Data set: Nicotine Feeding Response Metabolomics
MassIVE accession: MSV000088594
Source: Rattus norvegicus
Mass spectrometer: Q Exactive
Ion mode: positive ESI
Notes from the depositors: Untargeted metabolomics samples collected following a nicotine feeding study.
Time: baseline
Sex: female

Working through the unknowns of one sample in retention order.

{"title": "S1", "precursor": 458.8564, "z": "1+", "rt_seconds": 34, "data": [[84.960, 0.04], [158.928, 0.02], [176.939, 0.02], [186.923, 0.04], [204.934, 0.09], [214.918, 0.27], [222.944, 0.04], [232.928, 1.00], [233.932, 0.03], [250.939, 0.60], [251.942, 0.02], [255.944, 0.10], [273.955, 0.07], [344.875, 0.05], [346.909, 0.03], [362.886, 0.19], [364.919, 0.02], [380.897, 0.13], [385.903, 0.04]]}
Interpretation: Likely inorganic or metal-containing ion.

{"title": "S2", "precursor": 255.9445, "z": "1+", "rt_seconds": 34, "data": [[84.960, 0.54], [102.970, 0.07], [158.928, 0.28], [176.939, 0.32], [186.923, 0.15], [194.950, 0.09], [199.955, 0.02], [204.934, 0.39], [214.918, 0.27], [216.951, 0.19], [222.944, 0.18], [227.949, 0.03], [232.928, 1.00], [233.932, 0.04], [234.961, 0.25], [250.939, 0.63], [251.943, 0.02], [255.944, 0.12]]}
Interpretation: Likely inorganic or metal-containing ion.

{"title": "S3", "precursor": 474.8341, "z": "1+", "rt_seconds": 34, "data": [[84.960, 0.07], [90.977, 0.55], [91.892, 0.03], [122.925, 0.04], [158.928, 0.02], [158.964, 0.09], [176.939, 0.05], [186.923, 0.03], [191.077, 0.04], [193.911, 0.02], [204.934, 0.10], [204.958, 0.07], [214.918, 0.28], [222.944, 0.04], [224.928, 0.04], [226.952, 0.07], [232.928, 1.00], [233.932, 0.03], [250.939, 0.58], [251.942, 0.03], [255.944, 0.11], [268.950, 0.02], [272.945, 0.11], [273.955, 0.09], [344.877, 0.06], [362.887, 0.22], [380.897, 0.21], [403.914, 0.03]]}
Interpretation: Likely inorganic or metal-containing ion.

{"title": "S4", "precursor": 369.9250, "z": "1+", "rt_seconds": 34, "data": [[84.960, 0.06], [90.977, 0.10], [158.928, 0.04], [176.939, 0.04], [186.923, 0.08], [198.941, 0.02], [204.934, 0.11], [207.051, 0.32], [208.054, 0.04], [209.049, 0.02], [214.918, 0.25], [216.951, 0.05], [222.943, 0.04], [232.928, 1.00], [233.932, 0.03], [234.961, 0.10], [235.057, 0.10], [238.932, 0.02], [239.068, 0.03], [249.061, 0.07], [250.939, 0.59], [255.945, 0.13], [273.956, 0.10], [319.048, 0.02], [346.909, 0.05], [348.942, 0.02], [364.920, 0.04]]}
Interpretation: Likely inorganic or metal-containing ion.

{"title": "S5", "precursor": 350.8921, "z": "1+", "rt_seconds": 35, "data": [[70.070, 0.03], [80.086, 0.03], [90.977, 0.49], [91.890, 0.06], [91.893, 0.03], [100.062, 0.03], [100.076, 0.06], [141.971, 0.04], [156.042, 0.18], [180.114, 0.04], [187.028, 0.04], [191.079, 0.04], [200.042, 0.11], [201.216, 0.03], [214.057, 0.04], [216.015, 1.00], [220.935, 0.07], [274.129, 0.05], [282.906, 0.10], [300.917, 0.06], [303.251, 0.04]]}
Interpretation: Likely inorganic or metal-containing ion.

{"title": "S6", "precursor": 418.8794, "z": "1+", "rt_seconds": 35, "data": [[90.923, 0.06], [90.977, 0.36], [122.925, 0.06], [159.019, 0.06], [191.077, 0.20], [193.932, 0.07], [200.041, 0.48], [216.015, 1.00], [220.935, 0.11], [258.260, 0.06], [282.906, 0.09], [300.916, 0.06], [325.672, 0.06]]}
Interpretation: Likely inorganic or metal-containing ion. This scan alone may not settle the call.

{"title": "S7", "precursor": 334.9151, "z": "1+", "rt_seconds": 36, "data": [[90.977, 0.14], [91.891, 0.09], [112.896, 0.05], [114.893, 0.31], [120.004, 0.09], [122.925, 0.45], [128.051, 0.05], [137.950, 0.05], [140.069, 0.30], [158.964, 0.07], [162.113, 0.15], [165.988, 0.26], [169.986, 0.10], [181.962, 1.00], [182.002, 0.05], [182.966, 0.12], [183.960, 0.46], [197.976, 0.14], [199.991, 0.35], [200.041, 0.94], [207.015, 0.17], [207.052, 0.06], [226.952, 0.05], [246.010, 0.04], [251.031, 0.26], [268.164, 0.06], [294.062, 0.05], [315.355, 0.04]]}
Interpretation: Likely inorganic or metal-containing ion. This scan alone may not settle the call.

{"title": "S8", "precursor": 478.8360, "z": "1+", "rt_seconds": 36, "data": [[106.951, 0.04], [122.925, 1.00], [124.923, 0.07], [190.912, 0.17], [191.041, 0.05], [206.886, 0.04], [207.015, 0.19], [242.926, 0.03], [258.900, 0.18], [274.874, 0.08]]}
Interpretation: Likely inorganic or metal-containing ion.

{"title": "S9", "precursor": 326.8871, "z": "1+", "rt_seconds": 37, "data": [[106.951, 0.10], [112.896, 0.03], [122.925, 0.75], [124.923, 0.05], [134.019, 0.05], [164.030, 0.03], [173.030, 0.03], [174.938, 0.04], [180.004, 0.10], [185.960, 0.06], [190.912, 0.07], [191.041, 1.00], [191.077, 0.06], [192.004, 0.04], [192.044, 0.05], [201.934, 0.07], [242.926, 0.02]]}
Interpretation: Likely inorganic or metal-containing ion.

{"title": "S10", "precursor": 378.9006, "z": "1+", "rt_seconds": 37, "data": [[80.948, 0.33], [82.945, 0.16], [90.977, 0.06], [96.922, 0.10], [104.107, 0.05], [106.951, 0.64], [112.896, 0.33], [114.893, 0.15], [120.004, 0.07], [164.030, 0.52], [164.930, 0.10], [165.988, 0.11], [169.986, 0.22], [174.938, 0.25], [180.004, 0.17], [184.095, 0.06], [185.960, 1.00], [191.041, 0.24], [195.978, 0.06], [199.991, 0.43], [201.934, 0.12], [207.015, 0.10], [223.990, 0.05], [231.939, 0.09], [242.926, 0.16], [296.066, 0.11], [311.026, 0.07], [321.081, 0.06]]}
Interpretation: Likely inorganic or metal-containing ion.

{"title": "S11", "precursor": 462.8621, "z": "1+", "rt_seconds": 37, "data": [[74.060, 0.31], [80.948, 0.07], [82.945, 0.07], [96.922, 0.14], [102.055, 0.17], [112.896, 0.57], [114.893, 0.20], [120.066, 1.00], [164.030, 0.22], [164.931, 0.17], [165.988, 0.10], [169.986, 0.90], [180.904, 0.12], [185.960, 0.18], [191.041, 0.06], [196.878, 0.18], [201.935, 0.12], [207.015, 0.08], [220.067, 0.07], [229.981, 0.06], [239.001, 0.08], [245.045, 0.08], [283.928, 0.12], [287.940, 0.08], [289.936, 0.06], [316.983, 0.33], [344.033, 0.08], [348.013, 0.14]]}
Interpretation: Likely inorganic or metal-containing ion. This scan alone may not settle the call.

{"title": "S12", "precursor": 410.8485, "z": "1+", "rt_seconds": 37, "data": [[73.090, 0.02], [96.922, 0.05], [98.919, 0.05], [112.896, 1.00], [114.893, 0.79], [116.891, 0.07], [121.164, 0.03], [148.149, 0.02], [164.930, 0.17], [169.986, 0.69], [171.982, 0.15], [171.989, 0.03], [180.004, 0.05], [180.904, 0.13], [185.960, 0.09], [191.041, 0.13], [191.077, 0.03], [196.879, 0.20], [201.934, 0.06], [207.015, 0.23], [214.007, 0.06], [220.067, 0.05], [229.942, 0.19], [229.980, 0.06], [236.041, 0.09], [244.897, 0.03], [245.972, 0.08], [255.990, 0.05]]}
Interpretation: Likely inorganic or metal-containing ion.

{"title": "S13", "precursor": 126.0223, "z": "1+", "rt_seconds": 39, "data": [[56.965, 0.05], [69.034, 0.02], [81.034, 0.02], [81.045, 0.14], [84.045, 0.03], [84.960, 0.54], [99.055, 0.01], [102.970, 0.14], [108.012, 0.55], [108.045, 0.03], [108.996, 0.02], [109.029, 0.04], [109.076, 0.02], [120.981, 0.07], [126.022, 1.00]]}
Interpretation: [M+H]+ of C2H7NO3S: Taurine, NCCS(=O)(=O)O.

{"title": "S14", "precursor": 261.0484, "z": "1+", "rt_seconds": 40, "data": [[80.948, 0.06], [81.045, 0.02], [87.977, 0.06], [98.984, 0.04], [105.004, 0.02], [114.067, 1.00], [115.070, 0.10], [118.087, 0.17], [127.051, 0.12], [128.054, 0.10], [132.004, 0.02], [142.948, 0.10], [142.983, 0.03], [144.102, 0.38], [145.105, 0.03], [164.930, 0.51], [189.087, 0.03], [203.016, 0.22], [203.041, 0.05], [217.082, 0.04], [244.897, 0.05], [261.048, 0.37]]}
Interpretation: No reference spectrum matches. No formula scored well. By mass alone: 127.051 C5H7N2O2+, 114.067 C4H8N3O+.

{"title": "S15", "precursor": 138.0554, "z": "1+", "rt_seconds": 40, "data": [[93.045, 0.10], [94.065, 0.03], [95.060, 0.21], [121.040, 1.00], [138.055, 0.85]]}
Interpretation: Tentative composition C7H8NO2+. Much of the strong signal is not assigned to this ion.

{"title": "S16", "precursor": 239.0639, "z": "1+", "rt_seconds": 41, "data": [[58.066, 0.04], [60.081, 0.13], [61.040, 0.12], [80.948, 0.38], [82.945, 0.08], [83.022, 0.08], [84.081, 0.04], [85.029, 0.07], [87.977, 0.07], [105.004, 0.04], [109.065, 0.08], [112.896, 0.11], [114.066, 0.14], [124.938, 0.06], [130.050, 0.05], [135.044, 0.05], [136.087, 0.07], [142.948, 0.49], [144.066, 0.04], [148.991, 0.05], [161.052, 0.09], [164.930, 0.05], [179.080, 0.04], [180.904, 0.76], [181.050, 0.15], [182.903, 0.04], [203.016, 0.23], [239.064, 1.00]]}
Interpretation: Ion formula C8H12N2NaO5+; adduct and structure open. Another ion of the same compound would help confirm this. Much of the strong signal is not assigned to this ion.

{"title": "S17", "precursor": 130.0867, "z": "1+", "rt_seconds": 41, "data": [[70.066, 0.06, "C4H8N+"], [84.045, 0.15, "C4H6NO+"], [84.081, 1.00, "C5H10N+"], [85.084, 0.06], [90.055, 0.10, "C3H8NO2+"], [130.087, 0.47, "C6H12NO2+ (precursor)"]]}
Interpretation: Tentatively Pipecolic acid, O=C(O)C1CCCCN1 (C6H11NO2, [M+H]+). Likely class: Carboxylic acids and derivatives.
Possible structures for C6H11NO2 [M+H]+ (probability): Pipecolic acid, O=C(O)C1CCCCN1 69%; none of these 31%

{"title": "S18", "precursor": 212.1034, "z": "1+", "rt_seconds": 41, "data": [[96.068, 0.05], [96.922, 0.03], [109.076, 0.53, "C6H9N2+"], [110.080, 0.03], [124.087, 1.00, "C6H10N3+"], [125.091, 0.07], [126.103, 0.06, "C6H12N3+"], [148.087, 0.02], [153.066, 0.08, "C7H9N2O2+"], [166.098, 0.54, "C8H12N3O+"], [167.101, 0.05], [168.113, 0.08, "C8H14N3O+"], [170.093, 0.49, "C7H12N3O2+"], [171.096, 0.04], [194.093, 0.14, "C9H12N3O2+"], [212.103, 0.84, "C9H14N3O3+ (precursor)"]]}
Interpretation: Tentatively N-Acetyl-1-methyl-histidine, CC(=O)NC(Cc1cn(C)cn1)C(=O)O (C9H13N3O3, [M+H]+). Likely class: Carboxylic acids and derivatives.
Possible structures for C9H13N3O3 [M+H]+ (probability): N-Acetyl-1-methyl-histidine, CC(=O)NC(Cc1cn(C)cn1)C(=O)O 50%; N-Acetyl-3-methylhistidine, CC(=O)NC(Cc1cncn1C)C(=O)O 5%; none of these 45%

{"title": "S19", "precursor": 194.1182, "z": "1+", "rt_seconds": 44, "data": [[58.066, 0.18, "C3H8N+"], [80.948, 0.02], [83.022, 0.03], [86.060, 0.35, "C4H8NO+"], [88.039, 0.03, "C3H6NO2+"], [89.060, 0.04], [90.037, 0.03], [107.049, 0.02, "C7H7O+"], [108.961, 0.03], [109.959, 0.15], [126.972, 0.02], [130.050, 0.06], [132.048, 0.02], [135.008, 0.02], [135.044, 0.51, "C8H7O2+"], [136.048, 0.05], [136.931, 0.02], [148.023, 0.02], [150.059, 0.12], [152.974, 0.01], [153.949, 0.05], [154.942, 0.07], [171.959, 0.02], [172.953, 0.25], [172.978, 0.02], [188.925, 0.02], [190.963, 0.11], [194.118, 1.00, "C11H16NO2+ (precursor)"]]}
Interpretation: Tentative composition C11H16NO2+.
